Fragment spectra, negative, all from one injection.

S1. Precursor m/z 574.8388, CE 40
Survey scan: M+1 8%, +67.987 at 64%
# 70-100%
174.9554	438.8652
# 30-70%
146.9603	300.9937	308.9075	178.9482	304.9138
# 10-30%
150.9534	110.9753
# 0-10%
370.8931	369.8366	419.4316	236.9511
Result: Likely inorganic or metal-containing ion. Confidence 0.80. RT 11.6 min.

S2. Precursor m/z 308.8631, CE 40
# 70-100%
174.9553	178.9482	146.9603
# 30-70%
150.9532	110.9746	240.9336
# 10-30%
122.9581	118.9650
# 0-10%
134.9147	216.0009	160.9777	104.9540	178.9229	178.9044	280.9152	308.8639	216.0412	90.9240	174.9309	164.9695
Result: Likely inorganic or metal-containing ion. Confidence 0.65. The spectrum may be mixed. RT 11.9 min.

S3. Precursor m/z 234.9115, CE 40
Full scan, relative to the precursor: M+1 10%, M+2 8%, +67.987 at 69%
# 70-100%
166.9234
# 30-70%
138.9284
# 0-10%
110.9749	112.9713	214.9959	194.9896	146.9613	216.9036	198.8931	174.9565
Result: Likely inorganic or metal-containing ion. Confidence 0.80. RT 11.9 min.

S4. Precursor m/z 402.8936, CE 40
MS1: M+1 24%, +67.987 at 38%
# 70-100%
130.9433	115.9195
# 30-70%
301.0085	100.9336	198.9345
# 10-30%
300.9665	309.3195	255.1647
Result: Likely inorganic or metal-containing ion. Confidence 0.80. RT 11.3 min.

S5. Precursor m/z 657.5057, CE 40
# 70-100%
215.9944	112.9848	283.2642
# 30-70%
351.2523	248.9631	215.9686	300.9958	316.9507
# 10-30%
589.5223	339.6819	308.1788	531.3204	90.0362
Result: Likely inorganic or metal-containing ion. Confidence 0.80. The spectrum may be mixed. RT 11.3 min.

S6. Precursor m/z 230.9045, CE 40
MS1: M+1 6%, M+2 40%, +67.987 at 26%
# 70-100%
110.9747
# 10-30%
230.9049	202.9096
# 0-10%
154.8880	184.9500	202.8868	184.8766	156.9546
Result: Likely inorganic or metal-containing ion. Confidence 0.80. RT 11.9 min.

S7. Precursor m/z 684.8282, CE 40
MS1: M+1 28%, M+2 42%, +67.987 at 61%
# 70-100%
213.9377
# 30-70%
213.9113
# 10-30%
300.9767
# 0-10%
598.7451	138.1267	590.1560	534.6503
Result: Likely inorganic or metal-containing ion. Confidence 0.65. RT 11.6 min.

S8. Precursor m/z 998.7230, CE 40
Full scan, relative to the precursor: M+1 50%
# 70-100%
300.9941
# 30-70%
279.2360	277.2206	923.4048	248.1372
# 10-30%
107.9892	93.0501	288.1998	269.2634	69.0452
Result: Ion formula probably C57H102NNaO9P-. This ion alone may not settle the call. RT 11.3 min.

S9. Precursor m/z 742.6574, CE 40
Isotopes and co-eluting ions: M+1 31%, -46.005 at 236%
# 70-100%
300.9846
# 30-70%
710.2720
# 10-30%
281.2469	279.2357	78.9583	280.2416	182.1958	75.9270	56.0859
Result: Ion formula probably C44H88NO7-. Some main peaks are unassigned, so the spectrum may be mixed. RT 11.1 min.

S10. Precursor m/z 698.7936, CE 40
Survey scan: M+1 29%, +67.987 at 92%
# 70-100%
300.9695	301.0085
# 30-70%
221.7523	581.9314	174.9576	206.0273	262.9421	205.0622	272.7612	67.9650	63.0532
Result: Likely inorganic or metal-containing ion. Confidence 0.65. RT 11.8 min.

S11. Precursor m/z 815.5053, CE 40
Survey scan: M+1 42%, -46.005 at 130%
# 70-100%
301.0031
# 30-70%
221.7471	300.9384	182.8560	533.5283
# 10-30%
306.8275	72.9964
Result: Ion formula probably C43H76O12P-. This ion alone may not settle the call. Confidence 0.65. RT 11.1 min.
Peak assignments: 533.5283 = C36H69O2-

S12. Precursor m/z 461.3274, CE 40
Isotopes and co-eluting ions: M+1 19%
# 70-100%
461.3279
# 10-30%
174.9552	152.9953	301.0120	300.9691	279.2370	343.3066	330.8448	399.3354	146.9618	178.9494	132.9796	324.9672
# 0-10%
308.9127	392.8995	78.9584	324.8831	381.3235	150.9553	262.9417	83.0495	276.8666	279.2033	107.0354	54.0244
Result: Unassigned. RT 11.7 min.

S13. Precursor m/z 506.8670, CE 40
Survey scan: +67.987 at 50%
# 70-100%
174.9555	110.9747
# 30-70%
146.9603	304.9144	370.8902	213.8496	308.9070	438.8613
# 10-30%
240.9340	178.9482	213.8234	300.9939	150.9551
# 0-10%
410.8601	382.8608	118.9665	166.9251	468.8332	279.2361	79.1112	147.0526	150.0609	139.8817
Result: Likely inorganic or metal-containing ion. Confidence 0.80. RT 11.8 min.

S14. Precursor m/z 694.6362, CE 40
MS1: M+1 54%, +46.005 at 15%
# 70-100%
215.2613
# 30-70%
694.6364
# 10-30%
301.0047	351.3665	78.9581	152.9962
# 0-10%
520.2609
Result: Ion formula probably C43H84NO5-. This scan alone may not settle the call. Some main peaks are unassigned, so the spectrum may be mixed. RT 11.4 min.

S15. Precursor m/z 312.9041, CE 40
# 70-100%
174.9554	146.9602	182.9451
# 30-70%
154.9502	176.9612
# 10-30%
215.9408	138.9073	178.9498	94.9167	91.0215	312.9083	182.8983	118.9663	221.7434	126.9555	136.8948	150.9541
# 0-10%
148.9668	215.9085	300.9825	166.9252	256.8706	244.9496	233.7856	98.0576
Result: Likely inorganic or metal-containing ion. Confidence 0.80. The spectrum may be mixed. RT 11.7 min.

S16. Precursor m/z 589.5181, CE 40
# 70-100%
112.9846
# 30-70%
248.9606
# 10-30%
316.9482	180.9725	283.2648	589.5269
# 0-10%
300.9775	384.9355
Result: Likely inorganic or metal-containing ion. Confidence 0.80. The spectrum may be mixed. RT 11.3 min.

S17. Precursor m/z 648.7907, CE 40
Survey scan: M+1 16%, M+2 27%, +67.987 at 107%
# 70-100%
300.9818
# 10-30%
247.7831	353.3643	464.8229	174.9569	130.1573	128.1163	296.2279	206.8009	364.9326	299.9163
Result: Likely inorganic or metal-containing ion. Confidence 0.65. RT 11.7 min.

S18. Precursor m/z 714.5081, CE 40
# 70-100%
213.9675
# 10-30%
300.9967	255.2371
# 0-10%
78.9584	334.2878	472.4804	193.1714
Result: Ion formula probably C39H73NO8P-. This scan alone may not settle the call. The spectrum may be mixed. RT 11.4 min.

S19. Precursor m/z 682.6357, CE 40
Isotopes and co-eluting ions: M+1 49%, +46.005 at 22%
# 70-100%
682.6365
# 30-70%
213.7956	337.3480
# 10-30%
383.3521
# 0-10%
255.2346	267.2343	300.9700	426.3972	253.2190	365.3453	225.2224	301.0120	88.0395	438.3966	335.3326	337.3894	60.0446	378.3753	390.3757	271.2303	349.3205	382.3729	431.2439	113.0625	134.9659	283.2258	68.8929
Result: Not annotated. RT 11.2 min.

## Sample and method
Species: Triticum aestivum
Instrument: Thermo Q Exactive HF-X Orbitrap
Preparation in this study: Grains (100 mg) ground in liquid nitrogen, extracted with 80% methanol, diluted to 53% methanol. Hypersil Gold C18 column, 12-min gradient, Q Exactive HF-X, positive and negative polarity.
Material: grain
Extract: 80% methanol
Strain: Zhoumai 22
Method: negative polarity, C18
Run details: chromatography: Reversed phase; Thermo Hypersil GOLD C18 (100 x 2.1mm, 1.9um)
Study: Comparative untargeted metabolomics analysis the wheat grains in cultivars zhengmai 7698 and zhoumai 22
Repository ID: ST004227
